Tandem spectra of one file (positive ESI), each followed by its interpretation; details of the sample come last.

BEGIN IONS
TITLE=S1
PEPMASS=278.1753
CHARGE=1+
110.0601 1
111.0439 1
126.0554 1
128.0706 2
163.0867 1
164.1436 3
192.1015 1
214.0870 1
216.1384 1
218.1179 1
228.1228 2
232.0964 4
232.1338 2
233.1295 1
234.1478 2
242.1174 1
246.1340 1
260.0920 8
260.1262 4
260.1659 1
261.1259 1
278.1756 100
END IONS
The ion is C16H24NO3+. A better scan would help confirm this. Retention 2.3 min.

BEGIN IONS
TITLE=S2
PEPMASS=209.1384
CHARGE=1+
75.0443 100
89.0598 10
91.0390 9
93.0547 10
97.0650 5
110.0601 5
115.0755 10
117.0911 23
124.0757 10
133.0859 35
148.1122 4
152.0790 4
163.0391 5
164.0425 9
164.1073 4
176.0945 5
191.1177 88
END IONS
By mass alone: 133.0859 C6H13O3+, 124.0757 C7H10NO+, 117.0911 C6H13O2+, 110.0601 C6H8NO+, 93.0547 C3H9O3+, 91.0390 C3H7O3+, 89.0598 C4H9O2+, 75.0443 C3H7O2+. Retention 2.4 min.

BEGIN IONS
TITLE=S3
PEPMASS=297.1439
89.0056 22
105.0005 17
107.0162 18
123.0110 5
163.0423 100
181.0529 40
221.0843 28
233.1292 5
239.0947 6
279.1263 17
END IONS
Candidate ion formulas, none certain: C14H21N2O5+ (54% of fragment height). Retention 2.7 min.

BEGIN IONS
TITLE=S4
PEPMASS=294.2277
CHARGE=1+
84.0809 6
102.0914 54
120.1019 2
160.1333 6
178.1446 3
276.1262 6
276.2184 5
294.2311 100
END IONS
Candidate ion formulas, none certain: C14H32NO5+ (58% of fragment height). Top candidate: [M+H]+ of C14H31NO5. If C14H32NO5+: fragments: 276.2184 C14H30NO4+, 178.1446 C8H20NO3+, 160.1333 C8H18NO2+, 120.1019 C5H14NO2+, 102.0914 C5H12NO+, 84.0809 C5H10N+. Retention 3.0 min.

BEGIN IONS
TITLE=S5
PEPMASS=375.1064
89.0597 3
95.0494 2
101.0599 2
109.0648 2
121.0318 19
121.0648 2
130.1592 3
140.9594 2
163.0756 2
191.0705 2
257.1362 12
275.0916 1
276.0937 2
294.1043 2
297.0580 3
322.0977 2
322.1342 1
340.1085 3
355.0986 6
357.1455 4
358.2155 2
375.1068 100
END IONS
Neutral losses: HF to 355.0986, C6H6 to 297.0580. By mass alone: 130.1592 C8H20N+, 101.0599 C5H9O2+, 95.0494 C6H7O+, 89.0597 C4H9O2+. Retention 3.0 min.

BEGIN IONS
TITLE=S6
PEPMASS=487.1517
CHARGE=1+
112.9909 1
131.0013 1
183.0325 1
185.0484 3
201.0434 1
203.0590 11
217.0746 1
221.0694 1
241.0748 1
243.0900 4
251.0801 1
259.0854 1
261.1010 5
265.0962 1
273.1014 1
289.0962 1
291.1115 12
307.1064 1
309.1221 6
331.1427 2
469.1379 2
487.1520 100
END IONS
Candidate ion formulas, none certain: C17H32N2O10PS+ (96% of fragment height). Retention 3.5 min.

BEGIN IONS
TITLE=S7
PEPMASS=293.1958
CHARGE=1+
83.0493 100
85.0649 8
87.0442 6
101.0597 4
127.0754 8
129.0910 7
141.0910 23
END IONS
Likely formula C14H28O6 ([M+H]+, ion C14H29O6+). Retention 3.9 min.
Peak assignments: 83.0493 C5H7O+; 85.0649 C5H9O+; 87.0442 C4H7O2+; 101.0597 C5H9O2+ (C9H20O4 lost); 127.0754 C7H11O2+ (C7H18O4 lost); 129.0910 C7H13O2+ (C7H16O4 lost); 141.0910 C8H13O2+ (C6H16O4 lost)

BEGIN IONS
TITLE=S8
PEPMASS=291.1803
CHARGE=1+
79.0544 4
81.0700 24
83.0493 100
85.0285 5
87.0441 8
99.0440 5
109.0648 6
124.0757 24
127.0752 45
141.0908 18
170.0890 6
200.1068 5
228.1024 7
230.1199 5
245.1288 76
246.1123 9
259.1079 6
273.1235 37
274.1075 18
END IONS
Likely formula C14H26O6 ([M+H]+, ion C14H27O6+). Retention 4.0 min.
Peak assignments: 79.0544 C6H7+; 81.0700 C6H9+; 83.0493 C5H7O+; 85.0285 C4H5O2+; 87.0441 C4H7O2+; 99.0440 C5H7O2+ (C9H20O4 lost); 109.0648 C7H9O+ (C7H18O5 lost); 127.0752 C7H11O2+ (C7H16O4 lost); 141.0908 C8H13O2+ (C6H14O4 lost)

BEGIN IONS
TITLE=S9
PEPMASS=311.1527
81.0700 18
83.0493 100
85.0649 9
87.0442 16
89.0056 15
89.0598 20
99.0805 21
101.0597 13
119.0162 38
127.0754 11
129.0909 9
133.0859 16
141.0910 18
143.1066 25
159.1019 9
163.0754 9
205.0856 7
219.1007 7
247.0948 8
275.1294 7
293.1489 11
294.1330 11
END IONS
Candidate ion formulas, none certain: C13H27O6S+ (85% of fragment height). Top candidate: [M+H]+ of C13H26O6S. If C13H27O6S+: peaks explained: 163.0754 C10H11O2+, 159.1019 C8H15O3+, 143.1066 C8H15O2+, 141.0910 C8H13O2+, 133.0859 C6H13O3+, 129.0909 C7H13O2+, 127.0754 C7H11O2+, 119.0162 C4H7O2S+, 101.0597 C5H9O2+, 99.0805 C6H11O+, 89.0598 C4H9O2+, 89.0056 C3H5OS+, 87.0442 C4H7O2+, 85.0649 C5H9O+, 83.0493 C5H7O+, 81.0700 C6H9+. Retention 4.2 min.

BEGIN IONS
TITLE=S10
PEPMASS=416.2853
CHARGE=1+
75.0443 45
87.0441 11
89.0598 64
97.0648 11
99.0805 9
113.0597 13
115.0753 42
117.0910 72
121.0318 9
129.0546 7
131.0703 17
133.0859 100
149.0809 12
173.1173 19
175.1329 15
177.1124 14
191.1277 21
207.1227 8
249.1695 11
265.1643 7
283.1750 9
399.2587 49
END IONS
Likely formula C18H38O9 ([M+NH4]+, ion C18H42NO9+). A better scan would help confirm this. Retention 4.6 min.
Peak assignments: 75.0443 C3H7O2+; 87.0441 C4H7O2+; 89.0598 C4H9O2+; 97.0648 C6H9O+; 99.0805 C6H11O+; 113.0597 C6H9O2+; 115.0753 C6H11O2+; 117.0910 C6H13O2+; 129.0546 C6H9O3+; 131.0703 C6H11O3+; 133.0859 C6H13O3+; 149.0809 C6H13O4+; 173.1173 C9H17O3+; 175.1329 C9H19O3+; 177.1124 C8H17O4+; 191.1277 C9H19O4+; 207.1227 C9H19O5+; 283.1750 C12H27O7+ (C6H15NO2 lost); 399.2587 C18H39O9+ (NH3 lost)

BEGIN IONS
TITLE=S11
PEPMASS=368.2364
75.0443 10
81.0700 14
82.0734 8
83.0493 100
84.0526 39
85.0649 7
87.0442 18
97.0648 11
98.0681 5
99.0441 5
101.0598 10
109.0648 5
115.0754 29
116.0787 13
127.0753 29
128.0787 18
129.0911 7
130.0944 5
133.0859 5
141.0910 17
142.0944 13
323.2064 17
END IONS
By mass alone: 129.0911 C7H13O2+, 115.0754 C6H11O2+, 109.0648 C7H9O+, 101.0598 C5H9O2+, 99.0441 C5H7O2+, 97.0648 C6H9O+, 87.0442 C4H7O2+, 85.0649 C5H9O+, 83.0493 C5H7O+, 81.0700 C6H9+, 75.0443 C3H7O2+. Retention 4.8 min.

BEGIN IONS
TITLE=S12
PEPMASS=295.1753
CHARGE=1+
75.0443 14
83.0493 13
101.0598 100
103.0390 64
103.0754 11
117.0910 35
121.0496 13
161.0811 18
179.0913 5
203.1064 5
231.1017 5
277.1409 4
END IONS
Likely formula C13H26O7 ([M+H]+, ion C13H27O7+). Retention 4.8 min.
Peak assignments: 75.0443 C3H7O2+; 83.0493 C5H7O+; 101.0598 C5H9O2+ (C8H18O5 lost); 103.0390 C4H7O3+ (C9H20O4 lost); 103.0754 C5H11O2+ (C8H16O5 lost); 117.0910 C6H13O2+ (C7H14O5 lost); 121.0496 C4H9O4+ (C9H18O3 lost); 161.0811 C7H13O4+ (C6H14O3 lost); 179.0913 C7H15O5+ (C6H12O2 lost)

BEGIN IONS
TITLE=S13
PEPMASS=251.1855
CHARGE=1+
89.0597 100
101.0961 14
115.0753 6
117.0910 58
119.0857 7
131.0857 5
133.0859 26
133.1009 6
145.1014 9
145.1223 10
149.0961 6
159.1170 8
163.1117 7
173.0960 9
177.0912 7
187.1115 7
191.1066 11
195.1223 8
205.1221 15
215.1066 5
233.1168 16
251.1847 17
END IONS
[M+H]+ of C12H26O5; a weak lead is Tetraethyleneglycol monobutyl ether, CCCCOCCOCCOCCOCCO or something close to it. Likely class: Organooxygen compounds. Retention 5.7 min.
Peak assignments: 89.0597 C4H9O2+ (C8H18O3 lost); 101.0961 C6H13O+ (C6H14O4 lost); 115.0753 C6H11O2+ (C6H16O3 lost); 117.0910 C6H13O2+ (C6H14O3 lost); 119.0857 C9H11+ (C3H16O5 lost); 131.0857 C10H11+ (C2H16O5 lost); 133.0859 C6H13O3+ (C6H14O2 lost); 133.1009 C10H13+ (C2H14O5 lost); 145.1223 C8H17O2+ (C4H10O3 lost); 149.0961 C10H13O+ (C2H14O4 lost); 163.1117 C11H15O+ (CH12O4 lost); 195.1223 C8H19O5+ (C4H8 lost); 251.1847 C12H27O5+ (precursor)
Ranked candidates for C12H26O5 [M+H]+: Tetraethyleneglycol monobutyl ether, CCCCOCCOCCOCCOCCO 0.40; not listed 0.60

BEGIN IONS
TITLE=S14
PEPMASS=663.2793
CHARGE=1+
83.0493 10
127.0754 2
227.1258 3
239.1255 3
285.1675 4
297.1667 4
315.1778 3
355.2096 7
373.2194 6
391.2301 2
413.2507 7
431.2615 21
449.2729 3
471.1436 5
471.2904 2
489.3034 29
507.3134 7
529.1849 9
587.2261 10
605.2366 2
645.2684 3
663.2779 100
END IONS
Neutral losses: H2O to 645.2684. By mass alone: 127.0754 C7H11O2+, 83.0493 C5H7O+. Retention 6.0 min.

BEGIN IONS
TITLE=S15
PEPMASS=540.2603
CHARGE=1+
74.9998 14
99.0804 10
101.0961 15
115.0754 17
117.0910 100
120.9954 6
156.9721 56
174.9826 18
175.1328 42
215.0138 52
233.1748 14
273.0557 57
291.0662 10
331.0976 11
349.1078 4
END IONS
By mass alone: 115.0754 C6H11O2+, 101.0961 C6H13O+. Retention 6.1 min.

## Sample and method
Source given for the study: environmental samples
Mass spectrometer: Q Exactive
Preparation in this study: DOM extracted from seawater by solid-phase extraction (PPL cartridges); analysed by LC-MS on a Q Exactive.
Extract: solid-phase extraction (PPL)
Setting: coral reef
Method: Q Exactive LC-MS
Material: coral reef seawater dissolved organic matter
Project: DOM - Curacao Coral Reef
Keywords: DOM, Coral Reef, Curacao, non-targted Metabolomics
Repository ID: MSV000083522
